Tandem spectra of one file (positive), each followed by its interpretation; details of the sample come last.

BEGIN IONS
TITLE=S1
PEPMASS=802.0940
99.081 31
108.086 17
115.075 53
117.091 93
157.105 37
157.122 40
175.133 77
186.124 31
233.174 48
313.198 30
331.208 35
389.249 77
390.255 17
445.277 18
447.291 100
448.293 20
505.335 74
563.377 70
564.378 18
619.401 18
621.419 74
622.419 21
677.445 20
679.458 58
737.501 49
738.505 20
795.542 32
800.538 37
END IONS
Unknown. RT = 9.8 min

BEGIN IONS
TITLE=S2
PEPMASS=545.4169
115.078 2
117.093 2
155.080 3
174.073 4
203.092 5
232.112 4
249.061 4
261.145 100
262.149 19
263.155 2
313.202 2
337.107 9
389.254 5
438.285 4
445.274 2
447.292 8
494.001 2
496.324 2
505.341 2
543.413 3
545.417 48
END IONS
Best ion formula, uncertain: C32H58NaO5+. A better scan would help confirm this. Confidence 0.78. RT = 9.9 min.
Peaks:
- 261.145 C14H22NaO3+

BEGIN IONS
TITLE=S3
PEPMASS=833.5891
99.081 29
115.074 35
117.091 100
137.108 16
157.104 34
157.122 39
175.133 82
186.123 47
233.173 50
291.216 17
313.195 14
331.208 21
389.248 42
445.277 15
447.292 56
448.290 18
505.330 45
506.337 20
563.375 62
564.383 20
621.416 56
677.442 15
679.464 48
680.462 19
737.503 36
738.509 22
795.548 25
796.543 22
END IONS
By mass alone: 137.108 C8H13N2+. RT = 10.0 min

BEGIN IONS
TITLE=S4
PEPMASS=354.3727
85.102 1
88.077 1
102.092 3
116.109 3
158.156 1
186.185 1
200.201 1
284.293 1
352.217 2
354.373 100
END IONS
Likely formula C23H47NO ([M+H]+, ion C23H48NO+). Likely class: Fatty Acyls. A better scan would help confirm this. Confidence 0.90. RT = 10.0 min.
Peaks:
- 85.102 C6H13+
- 88.077 C4H10NO+
- 102.092 C5H12NO+
- 158.156 C9H20NO+ (loss of C14H28)
- 186.185 C11H24NO+ (loss of C12H24)
- 200.201 C12H26NO+ (loss of C11H22)
- 284.293 C18H38NO+ (loss of C5H10)
- 354.373 precursor
Chance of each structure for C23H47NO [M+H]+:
- 0.09 N,N-dimethylhenicosanamide, CCCCCCCCCCCCCCCCCCCCC(=O)N(C)C
- 0.03 N-methyldocosanamide, CCCCCCCCCCCCCCCCCCCCCC(=O)NC
- 0.88 something else

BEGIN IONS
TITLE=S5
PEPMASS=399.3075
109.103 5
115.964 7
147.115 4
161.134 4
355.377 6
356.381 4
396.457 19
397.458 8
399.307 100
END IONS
Best ion formula, uncertain: C28H40Na+. This ion alone may not settle the call. RT = 10.0 min

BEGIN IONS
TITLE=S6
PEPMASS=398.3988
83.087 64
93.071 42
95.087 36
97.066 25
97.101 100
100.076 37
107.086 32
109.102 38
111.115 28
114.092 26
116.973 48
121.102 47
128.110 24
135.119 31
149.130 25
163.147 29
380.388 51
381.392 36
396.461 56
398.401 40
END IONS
Best ion formula, uncertain: C25H52NO2+. A better scan would help confirm this. Confidence 0.70. RT = 10.1 min.
Peaks:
- 83.087 C6H11+
- 93.071 C7H9+
- 95.087 C7H11+
- 97.066 C6H9O+
- 97.101 C7H13+
- 100.076 C5H10NO+
- 107.086 C8H11+
- 109.102 C8H13+
- 114.092 C6H12NO+
- 121.102 C9H13+
- 135.119 C10H15+
- 163.147 C12H19+
- 380.388 C25H50NO+ (loss of H2O)
- 398.401 precursor

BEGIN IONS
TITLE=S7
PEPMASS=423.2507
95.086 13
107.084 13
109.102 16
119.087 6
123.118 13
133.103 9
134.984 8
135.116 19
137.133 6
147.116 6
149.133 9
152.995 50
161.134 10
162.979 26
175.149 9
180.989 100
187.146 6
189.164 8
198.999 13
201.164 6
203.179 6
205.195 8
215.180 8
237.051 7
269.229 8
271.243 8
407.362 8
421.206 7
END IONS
[M+H]+ of C20H39O7P; a weak lead is dibutyl 2-dibutoxyphosphorylbutanedioate, CCCCOC(=O)CC(C(=O)OCCCC)P(=O)(OCCCC)OCCCC or something close to it. Confidence 0.51. RT = 10.2 min.
Peaks:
- 95.086 C7H11+
- 107.084 C8H11+
- 109.102 C8H13+
- 119.087 C9H11+
- 123.118 C9H15+
- 133.103 C10H13+
- 134.984 C3H4O4P+
- 135.116 C10H15+
- 137.133 C10H17+
- 147.116 C11H15+
- 149.133 C11H17+
- 152.995 C3H6O5P+
- 161.134 C12H17+
- 162.979 C4H4O5P+
- 175.149 C13H19+
- 180.989 C4H6O6P+
- 189.164 C14H21+
- 198.999 C4H8O7P+
- 201.164 C15H21+
- 203.179 C15H23+
- 205.195 C15H25+
- 215.180 C16H23+
- 237.051 C8H14O6P+ (loss of C12H26O)
Chance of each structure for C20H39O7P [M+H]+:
- 0.36 dibutyl 2-dibutoxyphosphorylbutanedioate, CCCCOC(=O)CC(C(=O)OCCCC)P(=O)(OCCCC)OCCCC
- 0.13 (1,4-dioctoxy-1,4-dioxobutan-2-yl)phosphonic acid, CCCCCCCCOC(=O)CC(C(=O)OCCCCCCCC)P(=O)(O)O
- 0.51 something else

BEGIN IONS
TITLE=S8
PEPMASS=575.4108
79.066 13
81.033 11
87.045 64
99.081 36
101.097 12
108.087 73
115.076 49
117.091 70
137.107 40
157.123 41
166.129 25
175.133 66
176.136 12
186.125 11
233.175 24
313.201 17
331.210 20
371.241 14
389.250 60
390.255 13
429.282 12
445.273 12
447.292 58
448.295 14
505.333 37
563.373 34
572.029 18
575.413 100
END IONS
By mass alone: 87.045 C4H7O2+. RT = 10.2 min

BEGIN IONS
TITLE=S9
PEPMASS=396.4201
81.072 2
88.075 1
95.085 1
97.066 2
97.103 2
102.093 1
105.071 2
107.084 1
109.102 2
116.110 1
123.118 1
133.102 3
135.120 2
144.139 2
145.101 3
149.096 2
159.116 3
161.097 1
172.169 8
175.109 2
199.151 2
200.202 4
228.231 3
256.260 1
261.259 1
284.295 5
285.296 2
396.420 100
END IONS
Best ion formula, uncertain: C26H54NO+. Confidence 0.76. RT = 10.3 min.
Peaks:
- 81.072 C6H9+
- 88.075 C4H10NO+
- 95.085 C7H11+
- 97.066 C6H9O+
- 97.103 C7H13+
- 102.093 C5H12NO+
- 107.084 C8H11+
- 109.102 C8H13+
- 123.118 C9H15+
- 144.139 C8H18NO+
- 172.169 C10H22NO+
- 200.202 C12H26NO+ (loss of C14H28)
- 228.231 C14H30NO+ (loss of C12H24)
- 284.295 C18H38NO+ (loss of C8H16)
- 396.420 precursor

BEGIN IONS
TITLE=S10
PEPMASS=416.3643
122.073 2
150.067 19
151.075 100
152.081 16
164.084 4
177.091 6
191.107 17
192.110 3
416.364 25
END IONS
Ranked ion formulas (unconfirmed): C26H46N3O+, score 0.50. RT = 10.4 min

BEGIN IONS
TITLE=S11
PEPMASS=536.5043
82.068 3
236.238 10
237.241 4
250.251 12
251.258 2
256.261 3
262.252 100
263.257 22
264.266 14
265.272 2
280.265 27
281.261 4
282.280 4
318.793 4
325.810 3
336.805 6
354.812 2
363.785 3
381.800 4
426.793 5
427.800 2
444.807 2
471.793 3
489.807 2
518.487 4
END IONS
Likely formula C34H65NO3 ([M+H]+, ion C34H66NO3+). A better scan would help confirm this. Confidence 0.81. RT = 10.4 min.
Peaks:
- 236.238 C16H30N+
- 250.251 C17H32N+
- 262.252 C18H32N+
- 280.265 C18H34NO+

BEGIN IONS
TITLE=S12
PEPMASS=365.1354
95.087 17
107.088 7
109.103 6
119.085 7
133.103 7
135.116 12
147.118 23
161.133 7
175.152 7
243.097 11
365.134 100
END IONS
Best ion formula, uncertain: C20H22NaO5+. Confidence 0.71. RT = 10.5 min.
Peaks:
- 95.087 C7H11+
- 107.088 C8H11+
- 109.103 C8H13+
- 119.085 C9H11+
- 133.103 C10H13+
- 147.118 C11H15+
- 161.133 C12H17+
- 365.134 precursor
Chance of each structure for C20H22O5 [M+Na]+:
- 0.14 Di(propylene glycol) dibenzoate, CC(COCC(C)OC(=O)c1ccccc1)OC(=O)c1ccccc1
- 0.04 (5-benzoyloxy-3-hydroxy-3-methylpentyl) benzoate, CC(O)(CCOC(=O)c1ccccc1)CCOC(=O)c1ccccc1
- 0.82 something else

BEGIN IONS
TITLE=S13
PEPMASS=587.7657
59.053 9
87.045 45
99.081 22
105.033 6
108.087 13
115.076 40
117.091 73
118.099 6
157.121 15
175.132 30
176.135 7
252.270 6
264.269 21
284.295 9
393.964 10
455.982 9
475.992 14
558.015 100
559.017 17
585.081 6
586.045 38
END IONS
By mass alone: 118.099 C4H12N3O+, 87.045 C4H7O2+. RT = 10.5 min

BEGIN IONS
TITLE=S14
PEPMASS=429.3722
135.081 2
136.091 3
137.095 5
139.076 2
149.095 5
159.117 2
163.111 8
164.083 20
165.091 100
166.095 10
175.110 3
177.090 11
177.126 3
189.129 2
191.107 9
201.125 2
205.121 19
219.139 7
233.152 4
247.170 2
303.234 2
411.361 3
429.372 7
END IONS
Likely formula C29H48O2 ([M+H]+, ion C29H49O2+). Likely class: Prenol lipids. Confidence 0.74. RT = 10.6 min.
Peaks:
- 149.095 C10H13O+
- 163.111 C11H15O+
- 165.091 C10H13O2+
- 177.090 C11H13O2+
- 191.107 C12H15O2+
- 205.121 C13H17O2+
- 219.139 C14H19O2+
- 233.152 C15H21O2+ (loss of C14H28)
- 429.372 precursor
Chance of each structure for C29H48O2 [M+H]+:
- 0.30 C=C(C)CCCC(C)CCCC(C)CCCC1(C)CCc2c(C)c(O)c(C)c(C)c2O1
- 0.03 C=C(C)C(CCC(C)CCCC(C)C)CCC1(C)CCc2c(C)c(O)c(C)c(C)c2O1
- 0.67 something else

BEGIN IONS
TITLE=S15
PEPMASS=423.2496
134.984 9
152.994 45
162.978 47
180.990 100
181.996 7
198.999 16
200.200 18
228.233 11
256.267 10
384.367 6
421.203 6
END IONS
[M+H]+ of C20H39O7P; best candidate, uncertain: dibutyl 2-dibutoxyphosphorylbutanedioate, CCCCOC(=O)CC(C(=O)OCCCC)P(=O)(OCCCC)OCCCC. Confidence 0.62. RT = 10.8 min.
Peaks:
- 134.984 C3H4O4P+
- 152.994 C3H6O5P+
- 162.978 C4H4O5P+
- 180.990 C4H6O6P+
Chance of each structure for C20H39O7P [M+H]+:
- 0.62 dibutyl 2-dibutoxyphosphorylbutanedioate, CCCCOC(=O)CC(C(=O)OCCCC)P(=O)(OCCCC)OCCCC
- 0.38 something else

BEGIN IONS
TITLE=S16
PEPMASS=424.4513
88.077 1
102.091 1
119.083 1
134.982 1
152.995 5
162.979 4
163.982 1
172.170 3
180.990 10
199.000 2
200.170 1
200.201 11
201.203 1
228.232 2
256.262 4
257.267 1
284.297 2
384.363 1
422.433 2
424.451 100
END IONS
Ion formula C28H58NO+; adduct and structure open. A better scan would help confirm this. RT = 10.9 min

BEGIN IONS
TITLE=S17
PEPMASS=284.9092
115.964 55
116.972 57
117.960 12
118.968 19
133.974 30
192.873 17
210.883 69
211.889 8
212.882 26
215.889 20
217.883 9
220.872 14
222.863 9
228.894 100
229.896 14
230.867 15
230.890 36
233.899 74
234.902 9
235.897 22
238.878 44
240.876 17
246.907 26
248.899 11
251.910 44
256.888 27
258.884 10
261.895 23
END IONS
Likely inorganic or metal-containing ion. Confidence 0.80. RT = 10.9 min

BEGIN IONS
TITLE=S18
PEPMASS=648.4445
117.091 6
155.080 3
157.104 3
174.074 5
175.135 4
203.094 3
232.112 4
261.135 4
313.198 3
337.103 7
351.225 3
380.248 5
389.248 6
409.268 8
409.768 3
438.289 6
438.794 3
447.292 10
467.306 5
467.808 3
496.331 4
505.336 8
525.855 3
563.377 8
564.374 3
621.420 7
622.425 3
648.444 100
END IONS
Ranked ion formulas (unconfirmed): C35H63NNaO8+, score 0.10. RT = 10.9 min

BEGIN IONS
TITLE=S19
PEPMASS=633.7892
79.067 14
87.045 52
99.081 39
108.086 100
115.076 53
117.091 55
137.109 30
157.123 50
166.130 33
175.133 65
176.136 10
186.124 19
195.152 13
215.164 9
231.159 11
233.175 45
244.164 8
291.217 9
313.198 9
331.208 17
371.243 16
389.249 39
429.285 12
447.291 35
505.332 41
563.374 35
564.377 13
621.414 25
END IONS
By mass alone: 137.109 C8H13N2+, 87.045 C4H7O2+. RT = 11.0 min

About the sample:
Sample origin: Homo sapiens
Instrument: maXis
Preparation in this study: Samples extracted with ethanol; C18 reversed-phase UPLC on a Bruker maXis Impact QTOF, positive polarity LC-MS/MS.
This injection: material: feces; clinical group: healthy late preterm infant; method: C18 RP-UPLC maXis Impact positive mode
